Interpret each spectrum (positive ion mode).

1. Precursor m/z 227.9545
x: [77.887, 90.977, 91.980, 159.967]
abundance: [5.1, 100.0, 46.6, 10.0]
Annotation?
Reads as inorganic or metal-containing ion. Retention 715 s.

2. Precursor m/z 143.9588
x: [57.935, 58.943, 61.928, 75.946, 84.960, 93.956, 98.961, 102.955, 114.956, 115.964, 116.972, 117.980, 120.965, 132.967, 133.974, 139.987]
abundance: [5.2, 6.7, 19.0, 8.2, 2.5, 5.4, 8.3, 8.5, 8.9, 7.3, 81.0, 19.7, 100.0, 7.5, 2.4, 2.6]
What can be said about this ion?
Reads as inorganic or metal-containing ion. Retention 716 s.

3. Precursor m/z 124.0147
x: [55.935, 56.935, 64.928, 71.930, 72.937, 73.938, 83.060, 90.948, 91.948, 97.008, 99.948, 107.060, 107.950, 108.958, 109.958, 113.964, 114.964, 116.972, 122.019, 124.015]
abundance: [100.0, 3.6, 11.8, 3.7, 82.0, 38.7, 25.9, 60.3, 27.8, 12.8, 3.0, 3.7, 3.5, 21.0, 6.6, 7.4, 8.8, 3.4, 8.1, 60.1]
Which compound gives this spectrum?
Reads as inorganic or metal-containing ion. Retention 716 s.

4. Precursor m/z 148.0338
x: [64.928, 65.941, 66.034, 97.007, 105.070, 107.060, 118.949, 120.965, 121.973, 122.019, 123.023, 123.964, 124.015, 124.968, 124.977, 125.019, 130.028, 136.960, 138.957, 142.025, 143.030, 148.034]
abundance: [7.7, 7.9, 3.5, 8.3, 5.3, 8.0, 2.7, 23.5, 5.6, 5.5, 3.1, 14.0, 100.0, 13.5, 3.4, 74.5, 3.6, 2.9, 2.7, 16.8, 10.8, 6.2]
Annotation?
Unknown. Retention 717 s.

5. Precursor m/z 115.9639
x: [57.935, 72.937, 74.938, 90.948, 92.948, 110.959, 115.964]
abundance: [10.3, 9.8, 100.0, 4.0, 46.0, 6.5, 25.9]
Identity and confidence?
Reads as inorganic or metal-containing ion. Retention 718 s.

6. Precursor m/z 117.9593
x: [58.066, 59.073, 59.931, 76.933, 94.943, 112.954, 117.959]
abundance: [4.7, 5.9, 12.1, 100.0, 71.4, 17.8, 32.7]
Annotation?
Reads as inorganic or metal-containing ion. Retention 718 s.

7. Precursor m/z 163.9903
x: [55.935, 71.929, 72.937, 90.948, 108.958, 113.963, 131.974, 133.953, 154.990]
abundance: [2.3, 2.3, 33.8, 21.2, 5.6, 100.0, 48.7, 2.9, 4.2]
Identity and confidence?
Reads as inorganic or metal-containing ion. Retention 719 s.

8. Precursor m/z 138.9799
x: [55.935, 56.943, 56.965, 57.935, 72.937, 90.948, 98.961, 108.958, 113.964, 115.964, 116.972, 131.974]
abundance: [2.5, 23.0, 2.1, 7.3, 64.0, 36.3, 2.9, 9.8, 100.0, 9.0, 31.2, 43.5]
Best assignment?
Reads as inorganic or metal-containing ion. Retention 719 s.

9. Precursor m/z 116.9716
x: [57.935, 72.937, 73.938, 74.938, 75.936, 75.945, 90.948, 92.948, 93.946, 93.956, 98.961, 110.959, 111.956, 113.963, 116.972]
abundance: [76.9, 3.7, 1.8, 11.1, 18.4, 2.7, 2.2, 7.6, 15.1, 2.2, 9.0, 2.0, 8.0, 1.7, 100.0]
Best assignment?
Reads as inorganic or metal-containing ion. Retention 720 s.

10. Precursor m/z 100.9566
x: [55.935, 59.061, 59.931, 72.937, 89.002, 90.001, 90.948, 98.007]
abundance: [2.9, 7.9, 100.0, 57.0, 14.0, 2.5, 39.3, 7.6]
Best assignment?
Reads as inorganic or metal-containing ion. Retention 720 s.

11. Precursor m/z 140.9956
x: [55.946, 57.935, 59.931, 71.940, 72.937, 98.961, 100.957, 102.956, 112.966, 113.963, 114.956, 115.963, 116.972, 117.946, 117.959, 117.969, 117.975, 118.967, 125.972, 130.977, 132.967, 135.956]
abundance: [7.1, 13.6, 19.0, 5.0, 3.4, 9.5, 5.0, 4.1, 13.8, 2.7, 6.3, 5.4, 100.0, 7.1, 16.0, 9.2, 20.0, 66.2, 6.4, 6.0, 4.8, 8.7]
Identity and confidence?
Reads as inorganic or metal-containing ion. Retention 720 s.

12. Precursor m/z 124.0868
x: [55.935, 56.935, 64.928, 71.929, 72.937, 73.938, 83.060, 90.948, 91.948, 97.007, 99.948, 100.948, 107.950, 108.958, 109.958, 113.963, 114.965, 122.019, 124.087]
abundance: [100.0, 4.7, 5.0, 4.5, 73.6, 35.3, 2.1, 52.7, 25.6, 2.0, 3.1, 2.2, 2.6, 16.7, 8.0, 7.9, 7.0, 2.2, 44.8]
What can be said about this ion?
Reads as inorganic or metal-containing ion. Retention 721 s.

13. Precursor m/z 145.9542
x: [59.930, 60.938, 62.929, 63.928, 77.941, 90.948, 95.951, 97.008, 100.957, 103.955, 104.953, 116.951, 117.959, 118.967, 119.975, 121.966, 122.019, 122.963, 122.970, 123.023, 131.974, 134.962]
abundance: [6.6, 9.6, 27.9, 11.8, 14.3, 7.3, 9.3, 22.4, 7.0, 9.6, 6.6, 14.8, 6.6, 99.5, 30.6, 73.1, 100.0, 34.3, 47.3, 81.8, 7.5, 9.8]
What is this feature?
Reads as inorganic or metal-containing ion. Retention 721 s.

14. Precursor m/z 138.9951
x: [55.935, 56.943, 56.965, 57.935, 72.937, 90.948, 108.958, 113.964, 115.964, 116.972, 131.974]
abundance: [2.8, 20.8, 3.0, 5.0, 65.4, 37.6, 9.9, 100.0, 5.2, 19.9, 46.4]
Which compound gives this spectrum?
Reads as inorganic or metal-containing ion. Retention 721 s.

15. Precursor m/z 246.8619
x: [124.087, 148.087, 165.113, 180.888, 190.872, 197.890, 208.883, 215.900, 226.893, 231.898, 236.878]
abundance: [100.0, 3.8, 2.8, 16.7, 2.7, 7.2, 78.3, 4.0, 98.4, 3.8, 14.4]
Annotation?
Reads as inorganic or metal-containing ion. Retention 721 s.

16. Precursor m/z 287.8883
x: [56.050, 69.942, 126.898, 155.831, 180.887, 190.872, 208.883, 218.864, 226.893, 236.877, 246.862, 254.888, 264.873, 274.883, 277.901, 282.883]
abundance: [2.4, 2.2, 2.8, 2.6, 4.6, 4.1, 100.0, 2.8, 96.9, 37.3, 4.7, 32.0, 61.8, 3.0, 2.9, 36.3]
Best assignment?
Reads as inorganic or metal-containing ion. Retention 722 s.

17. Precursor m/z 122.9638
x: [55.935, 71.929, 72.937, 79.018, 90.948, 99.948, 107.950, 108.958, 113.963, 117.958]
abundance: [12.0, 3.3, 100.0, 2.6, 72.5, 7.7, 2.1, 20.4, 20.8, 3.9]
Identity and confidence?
Reads as inorganic or metal-containing ion. Retention 722 s.

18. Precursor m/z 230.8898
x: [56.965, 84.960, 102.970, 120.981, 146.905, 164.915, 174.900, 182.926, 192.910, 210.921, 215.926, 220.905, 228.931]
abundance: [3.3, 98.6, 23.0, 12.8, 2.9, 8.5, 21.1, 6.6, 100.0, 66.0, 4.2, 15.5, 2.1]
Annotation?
Reads as inorganic or metal-containing ion. Retention 722 s.

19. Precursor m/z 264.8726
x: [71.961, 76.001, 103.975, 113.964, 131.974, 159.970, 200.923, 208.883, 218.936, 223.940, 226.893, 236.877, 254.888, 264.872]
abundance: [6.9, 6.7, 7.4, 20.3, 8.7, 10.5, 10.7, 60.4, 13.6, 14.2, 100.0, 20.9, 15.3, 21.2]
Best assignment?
Reads as inorganic or metal-containing ion. Retention 723 s.

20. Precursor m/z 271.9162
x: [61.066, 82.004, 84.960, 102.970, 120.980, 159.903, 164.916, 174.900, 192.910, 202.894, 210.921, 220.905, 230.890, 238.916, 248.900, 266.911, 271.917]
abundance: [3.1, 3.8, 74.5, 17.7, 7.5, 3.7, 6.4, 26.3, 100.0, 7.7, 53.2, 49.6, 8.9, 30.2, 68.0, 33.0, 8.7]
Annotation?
Reads as inorganic or metal-containing ion. Retention 724 s.

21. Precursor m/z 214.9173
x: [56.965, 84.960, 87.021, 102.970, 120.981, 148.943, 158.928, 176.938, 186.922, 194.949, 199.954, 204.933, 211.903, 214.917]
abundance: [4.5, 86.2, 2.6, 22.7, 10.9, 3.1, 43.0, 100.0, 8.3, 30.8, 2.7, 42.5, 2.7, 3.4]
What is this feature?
Reads as inorganic or metal-containing ion. Retention 724 s.

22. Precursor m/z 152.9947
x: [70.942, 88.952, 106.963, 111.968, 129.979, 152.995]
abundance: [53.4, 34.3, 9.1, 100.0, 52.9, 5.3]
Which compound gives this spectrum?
Reads as inorganic or metal-containing ion. Retention 724 s.

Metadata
Source given for the study: environmental samples
Mass spectrometer: Q Exactive
Method: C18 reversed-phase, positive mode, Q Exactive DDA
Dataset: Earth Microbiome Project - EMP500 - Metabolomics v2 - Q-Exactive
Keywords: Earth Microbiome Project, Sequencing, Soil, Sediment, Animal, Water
